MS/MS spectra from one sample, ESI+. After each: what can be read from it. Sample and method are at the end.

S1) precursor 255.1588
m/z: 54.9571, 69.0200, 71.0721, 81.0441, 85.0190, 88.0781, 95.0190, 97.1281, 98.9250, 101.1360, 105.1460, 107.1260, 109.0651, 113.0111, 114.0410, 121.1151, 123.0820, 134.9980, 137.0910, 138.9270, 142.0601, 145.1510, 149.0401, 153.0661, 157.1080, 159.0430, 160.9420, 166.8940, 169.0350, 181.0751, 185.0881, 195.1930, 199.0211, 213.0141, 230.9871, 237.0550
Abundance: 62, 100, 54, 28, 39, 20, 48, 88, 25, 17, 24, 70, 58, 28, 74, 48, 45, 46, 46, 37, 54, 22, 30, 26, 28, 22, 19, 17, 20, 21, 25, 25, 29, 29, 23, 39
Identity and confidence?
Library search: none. No confident formula. Retention 86 s.

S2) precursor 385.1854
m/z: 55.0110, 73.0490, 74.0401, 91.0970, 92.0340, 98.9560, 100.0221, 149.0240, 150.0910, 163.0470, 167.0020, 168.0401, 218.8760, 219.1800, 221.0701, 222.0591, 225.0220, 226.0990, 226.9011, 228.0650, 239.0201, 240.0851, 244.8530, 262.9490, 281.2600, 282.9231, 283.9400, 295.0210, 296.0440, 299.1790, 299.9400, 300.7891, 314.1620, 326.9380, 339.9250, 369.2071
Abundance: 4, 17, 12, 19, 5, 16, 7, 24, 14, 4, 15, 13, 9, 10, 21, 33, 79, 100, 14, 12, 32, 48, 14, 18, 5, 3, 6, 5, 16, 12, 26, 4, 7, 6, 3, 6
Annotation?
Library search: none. No confident formula. Retention 85 s.

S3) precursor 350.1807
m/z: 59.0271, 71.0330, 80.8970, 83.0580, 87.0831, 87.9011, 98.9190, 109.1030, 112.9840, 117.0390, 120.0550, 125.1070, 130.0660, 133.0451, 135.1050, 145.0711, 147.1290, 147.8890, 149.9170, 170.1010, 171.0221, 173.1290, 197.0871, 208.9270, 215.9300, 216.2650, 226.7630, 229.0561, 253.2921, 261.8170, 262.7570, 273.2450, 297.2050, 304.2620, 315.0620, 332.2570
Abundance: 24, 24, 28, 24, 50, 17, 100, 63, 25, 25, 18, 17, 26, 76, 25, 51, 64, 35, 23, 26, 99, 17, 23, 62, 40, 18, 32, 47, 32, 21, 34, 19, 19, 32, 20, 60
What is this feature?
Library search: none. No confident formula. Retention 85 s.

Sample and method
Species: Homo sapiens
Instrument: Orbitrap Eclipse
Sample: method: MS/MS in quadrupole linear ion trap; material: plasma (NIST SRM 1950 reference material)
Dataset: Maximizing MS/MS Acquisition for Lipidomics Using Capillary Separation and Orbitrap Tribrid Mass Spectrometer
